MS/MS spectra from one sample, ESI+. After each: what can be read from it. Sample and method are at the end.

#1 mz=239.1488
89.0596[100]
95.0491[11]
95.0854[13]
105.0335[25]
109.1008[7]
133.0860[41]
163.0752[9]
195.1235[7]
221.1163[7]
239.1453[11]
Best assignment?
Tentatively pentaethylene glycol, OCCOCCOCCOCCOCCO or a related isomer (C10H22O6, [M+H]+). Class: Organooxygen compounds. Estimated probability 0.70. tR 6.4 min.
Possible structures for C10H22O6 [M+H]+ (probability): pentaethylene glycol, OCCOCCOCCOCCOCCO 0.31; other 0.69
Peak formulas, by exact mass: 195.1235: C8H19O5+ loss of C2H4O; 133.0860: C6H13O3+; 109.1008: C8H13+; 105.0335: C7H5O+; 95.0854: C7H11+; 95.0491: C6H7O+; 89.0596: C4H9O2+

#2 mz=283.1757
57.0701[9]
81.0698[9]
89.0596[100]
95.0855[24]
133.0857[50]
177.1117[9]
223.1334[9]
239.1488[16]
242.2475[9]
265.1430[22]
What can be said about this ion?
[M+H]+ of C12H26O7; best candidate, uncertain: Hexaethylene glycol, OCCOCCOCCOCCOCCOCCO. Estimated probability 0.57. tR 6.4 min.
Possible structures for C12H26O7 [M+H]+ (probability): Hexaethylene glycol, OCCOCCOCCOCCOCCOCCO 0.57; other 0.43
Peak formulas, by exact mass: 239.1488: C10H23O6+ loss of C2H4O; 177.1117: C8H17O4+; 133.0857: C6H13O3+; 95.0855: C7H11+; 89.0596: C4H9O2+; 81.0698: C6H9+; 57.0701: C4H9+

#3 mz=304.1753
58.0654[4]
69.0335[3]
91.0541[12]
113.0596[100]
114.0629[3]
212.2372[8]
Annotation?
Tentatively C=C(C)C(=O)OCCOCCOCCOC(=O)C(=C)C or a related isomer (C14H22O6, [M+NH4]+). Class: Carboxylic acids and derivatives. Estimated probability 0.52. tR 6.3 min.
Possible structures for C14H22O6 [M+NH4]+ (probability): C=C(C)C(=O)OCCOCCOCCOC(=O)C(=C)C 0.47; other 0.53
Peak formulas, by exact mass: 113.0596: C6H9O2+; 91.0541: C7H7+

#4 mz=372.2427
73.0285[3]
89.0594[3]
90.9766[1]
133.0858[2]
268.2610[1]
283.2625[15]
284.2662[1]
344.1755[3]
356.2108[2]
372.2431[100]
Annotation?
Ion formula probably C25H30N3+. tR 6.3 min.

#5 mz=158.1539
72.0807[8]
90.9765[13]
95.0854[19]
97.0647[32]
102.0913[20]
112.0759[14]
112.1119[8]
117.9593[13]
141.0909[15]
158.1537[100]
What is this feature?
C9H20NO+; most likely C9H19NO as [M+H]+. No structure assigned. tR 6.3 min.

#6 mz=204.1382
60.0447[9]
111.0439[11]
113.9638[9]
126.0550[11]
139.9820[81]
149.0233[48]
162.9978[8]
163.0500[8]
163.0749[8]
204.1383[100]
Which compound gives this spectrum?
Ion formula probably C13H18NO+. This spectrum alone may not be enough to confirm it. Much of the strong signal is not assigned to this ion. tR 6.4 min.

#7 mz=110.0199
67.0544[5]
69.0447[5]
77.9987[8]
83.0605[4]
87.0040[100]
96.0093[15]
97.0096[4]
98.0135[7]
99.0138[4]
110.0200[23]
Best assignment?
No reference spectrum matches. Formula: undetermined. tR 6.3 min.

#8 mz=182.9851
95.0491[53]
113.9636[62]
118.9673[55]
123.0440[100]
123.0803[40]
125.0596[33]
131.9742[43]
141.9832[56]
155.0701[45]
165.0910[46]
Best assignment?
Reads as inorganic or metal-containing ion. This scan alone may not settle the call. Estimated probability 0.78. tR 6.4 min.

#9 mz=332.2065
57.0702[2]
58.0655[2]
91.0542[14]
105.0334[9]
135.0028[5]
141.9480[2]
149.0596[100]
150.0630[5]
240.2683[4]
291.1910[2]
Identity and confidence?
Ion formula probably C16H30NO6+. This spectrum alone may not be enough to confirm it. Estimated probability 0.82. tR 6.4 min.
Peak formulas, by exact mass: 149.0596: C9H9O2+; 105.0334: C7H5O+; 91.0542: C7H7+

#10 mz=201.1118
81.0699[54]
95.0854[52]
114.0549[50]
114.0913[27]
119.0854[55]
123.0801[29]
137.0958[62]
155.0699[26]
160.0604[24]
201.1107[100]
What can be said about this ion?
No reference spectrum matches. Formula: undetermined. Neutral losses: C2H6O to 155.0699, CH2O2 + H2O to 137.0958. Fragments with one fitting formula: 95.0854 C7H11+, 81.0699 C6H9+. tR 6.5 min.

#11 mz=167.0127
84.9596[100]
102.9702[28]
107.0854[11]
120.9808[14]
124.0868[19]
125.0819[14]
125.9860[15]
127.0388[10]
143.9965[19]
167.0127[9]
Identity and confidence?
Likely calcium adduct ion: CaC5H7N2O2+. Estimated probability 0.89. tR 6.4 min.

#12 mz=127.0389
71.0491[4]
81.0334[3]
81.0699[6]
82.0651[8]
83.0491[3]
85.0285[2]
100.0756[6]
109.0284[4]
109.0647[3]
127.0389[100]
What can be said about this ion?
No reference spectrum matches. Formula: undetermined. Neutral losses: H2O to 109.0284, C2H2O to 85.0285, CO2 to 83.0491, CH2O2 to 81.0334. Fragments with one fitting formula: 109.0284 C6H5O2+, 85.0285 C4H5O2+, 83.0491 C5H7O+, 81.0334 C5H5O+, 71.0491 C4H7O+. tR 6.4 min.

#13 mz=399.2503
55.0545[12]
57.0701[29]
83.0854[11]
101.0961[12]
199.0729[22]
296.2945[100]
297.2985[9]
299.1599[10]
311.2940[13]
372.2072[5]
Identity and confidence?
The ion is C18H40O7P+. tR 6.4 min.

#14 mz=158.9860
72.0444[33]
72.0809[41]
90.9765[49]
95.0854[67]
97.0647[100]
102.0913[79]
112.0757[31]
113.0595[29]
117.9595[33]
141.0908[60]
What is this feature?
Reads as inorganic or metal-containing ion. This scan alone may not settle the call. Estimated probability 0.78. tR 6.5 min.

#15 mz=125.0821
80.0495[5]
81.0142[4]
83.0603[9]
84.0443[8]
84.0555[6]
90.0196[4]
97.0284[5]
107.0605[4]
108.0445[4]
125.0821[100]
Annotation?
The ion is C5H9N4+. tR 6.5 min.

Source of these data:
Acquired on: Q Exactive
Method: C18 positive ESI Q Exactive Plus
Run type: standard
Data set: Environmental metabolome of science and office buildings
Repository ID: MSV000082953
